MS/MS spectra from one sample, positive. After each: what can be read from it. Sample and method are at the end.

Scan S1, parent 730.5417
m/z 79.055   9 = C6H7+, 81.070   23 = C6H9+, 83.086   7 = C6H11+, 85.101   4, 86.097   5 = C5H12N+, 91.054   5 = C7H7+, 93.070   11 = C7H9+, 95.086   22 = C7H11+, 97.101   9 = C7H13+, 107.086   8 = C8H11+, 109.101   17 = C8H13+, 113.000   3, 119.086   4 = C9H11+, 121.101   11 = C9H13+, 123.117   5 = C9H15+, 133.101   4, 135.117   9 = C10H15+, 137.132   4, 149.133   5 = C11H17+, 169.026   12 = C4H10O5P+, 184.073   35 = C5H15NO4P+, 185.077   5, 573.489   6 = C37H65O4+ (loss of C3H12NO4P), 601.519   100 = C39H69O4+ (loss of CH8NO4P)
Interpretation: C40H77NO8P+; most likely C40H76NO8P as [M+H]+. No structure assigned. Class: Glycerophospholipids. Eluted at 5.3 min.
Candidates for C40H73O8P [M+NH4]+, with the chance of each: CCC=CCC=CCC=CCCCCCCCC(=O)OC(COC(=O)CCCCCCCCCCCCCCCCC)COP(=O)(O)OC: 0.19 | other: 0.81

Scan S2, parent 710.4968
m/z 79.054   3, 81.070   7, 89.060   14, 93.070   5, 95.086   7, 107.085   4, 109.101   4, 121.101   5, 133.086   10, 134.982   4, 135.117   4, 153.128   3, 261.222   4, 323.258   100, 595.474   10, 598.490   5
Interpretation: Small ions: 133.086 C6H13O3+, 95.086 C7H11+, 93.070 C7H9+, 89.060 C4H9O2+, 81.070 C6H9+. Tentative formulas, best first: C38H68N3O9+, score 0.24. Eluted at 5.3 min.

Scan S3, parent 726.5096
m/z 79.054   14 = C6H7+, 81.070   29 = C6H9+, 83.086   5 = C6H11+, 91.054   10 = C7H7+, 93.070   20 = C7H9+, 95.086   27 = C7H11+, 105.070   7 = C8H9+, 107.086   14 = C8H11+, 109.101   11 = C8H13+, 113.000   4 = CH6O4P+, 119.086   7 = C9H11+, 121.101   14 = C9H13+, 123.117   6 = C9H15+, 133.101   7 = C10H13+, 135.117   9 = C10H15+, 145.101   4, 147.117   5 = C11H15+, 149.133   4 = C11H17+, 161.133   5 = C12H17+, 169.026   5 = C4H10O5P+, 263.237   4, 597.488   100
Interpretation: [M+NH4]+ of C40H69O8P; a weak lead is CCC=CCC=CCC=CCCCCCCCC(=O)OC(COC(=O)CCCCCCCC=CCC=CCCCCC)COP(=O)(O)OC or something close to it. Class: Glycerophospholipids. Eluted at 5.3 min.
Candidates for C40H69O8P [M+NH4]+, with the chance of each: CCC=CCC=CCC=CCCCCCCCC(=O)OC(COC(=O)CCCCCCCC=CCC=CCCCCC)COP(=O)(O)OC: 0.66 | CCC=CCC=CCC=CCCCCCCCCCC(=O)OC(COC(=O)CCCCCCCC=CCC=CCCC)COP(=O)(O)OC: 0.04 | other: 0.30

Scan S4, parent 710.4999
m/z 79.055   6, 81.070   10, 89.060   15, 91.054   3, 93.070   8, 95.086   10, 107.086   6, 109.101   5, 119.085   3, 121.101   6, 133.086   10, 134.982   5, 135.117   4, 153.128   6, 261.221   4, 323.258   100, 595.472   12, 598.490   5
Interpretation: Tentative formulas, best first: C43H68NO7+, score 0.71. Under C43H68NO7+: assigned ions: 595.472 C39H63O4+, 323.258 C20H35O3+, 261.221 C18H29O+, 153.128 C10H17O+, 135.117 C10H15+, 121.101 C9H13+, 109.101 C8H13+, 107.086 C8H11+, 95.086 C7H11+, 93.070 C7H9+, 81.070 C6H9+, 79.055 C6H7+. Eluted at 5.3 min.

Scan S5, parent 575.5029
m/z 79.054   11 = C6H7+, 81.070   58 = C6H9+, 83.086   19 = C6H11+, 85.101   15 = C6H13+, 91.054   6 = C7H7+, 93.070   13 = C7H9+, 95.086   61 = C7H11+, 97.101   10 = C7H13+, 105.070   5 = C8H9+, 107.086   8 = C8H11+, 109.101   32 = C8H13+, 111.117   3 = C8H15+, 119.085   5 = C9H11+, 121.101   8 = C9H13+, 123.117   15 = C9H15+, 133.101   7 = C10H13+, 135.117   5 = C10H15+, 137.133   6 = C10H17+, 147.117   5 = C11H15+, 149.133   4 = C11H17+, 151.148   3 = C11H19+, 161.133   4 = C12H17+, 163.148   3 = C12H19+, 175.148   3 = C13H19+, 239.237   7 = C16H31O+, 263.237   8 = C18H31O+, 447.348   3 = C28H47O4+ (loss of C9H20), 575.504   100 = C37H67O4+ precursor
Interpretation: Tentative composition C37H67O4+. The call may need more than this one scan. Eluted at 5.3 min.

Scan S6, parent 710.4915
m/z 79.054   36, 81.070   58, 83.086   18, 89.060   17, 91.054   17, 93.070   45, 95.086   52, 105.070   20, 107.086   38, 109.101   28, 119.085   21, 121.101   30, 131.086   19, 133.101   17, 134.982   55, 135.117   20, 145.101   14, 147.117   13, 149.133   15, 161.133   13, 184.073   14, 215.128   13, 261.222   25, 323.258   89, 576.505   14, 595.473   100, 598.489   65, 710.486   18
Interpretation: Small ions: 161.133 C12H17+, 149.133 C11H17+, 147.117 C11H15+, 145.101 C11H13+, 135.117 C10H15+, 133.101 C10H13+, 131.086 C10H11+, 121.101 C9H13+, 119.085 C9H11+, 109.101 C8H13+, 107.086 C8H11+, 105.070 C8H9+, 95.086 C7H11+, 93.070 C7H9+, 91.054 C7H7+, 89.060 C4H9O2+, 83.086 C6H11+, 81.070 C6H9+, 79.054 C6H7+. Eluted at 5.4 min.

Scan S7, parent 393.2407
m/z 81.070   9 = C6H9+, 83.086   9 = C6H11+, 85.101   9 = C6H13+, 95.086   18 = C7H11+, 97.101   5 = C7H13+, 98.984   29 = H4O4P+, 109.101   10 = C8H13+, 123.117   6 = C9H15+, 155.011   100 = C3H8O5P+, 239.237   5 = C16H31O+ (loss of C3H7O5P)
Interpretation: Composition C19H38O6P+; not identified further. Class: Glycerophospholipids. Eluted at 5.4 min.

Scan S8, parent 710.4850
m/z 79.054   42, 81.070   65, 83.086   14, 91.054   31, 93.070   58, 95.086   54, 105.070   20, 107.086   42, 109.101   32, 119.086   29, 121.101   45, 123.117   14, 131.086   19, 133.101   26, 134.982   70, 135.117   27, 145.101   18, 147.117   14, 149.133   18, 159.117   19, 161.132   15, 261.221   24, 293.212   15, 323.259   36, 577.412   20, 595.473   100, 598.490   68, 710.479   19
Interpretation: Small ions: 161.132 C12H17+, 159.117 C12H15+, 149.133 C11H17+, 147.117 C11H15+, 145.101 C11H13+, 135.117 C10H15+, 133.101 C10H13+, 131.086 C10H11+, 123.117 C9H15+, 121.101 C9H13+, 119.086 C9H11+, 109.101 C8H13+, 107.086 C8H11+, 105.070 C8H9+, 95.086 C7H11+, 93.070 C7H9+, 91.054 C7H7+, 83.086 C6H11+, 81.070 C6H9+, 79.054 C6H7+. Eluted at 5.4 min.

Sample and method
Source: Cucumis melo
Mass spectrometer: Q Exactive
Study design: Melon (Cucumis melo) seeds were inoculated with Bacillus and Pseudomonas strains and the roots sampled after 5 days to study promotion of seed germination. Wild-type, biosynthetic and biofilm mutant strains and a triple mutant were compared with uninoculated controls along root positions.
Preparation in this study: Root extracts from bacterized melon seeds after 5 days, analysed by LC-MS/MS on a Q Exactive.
Material: seed root
Time: 5 days
Treatment: uninoculated control
Setting: root position: inicio
Title: Bacterized roots 3
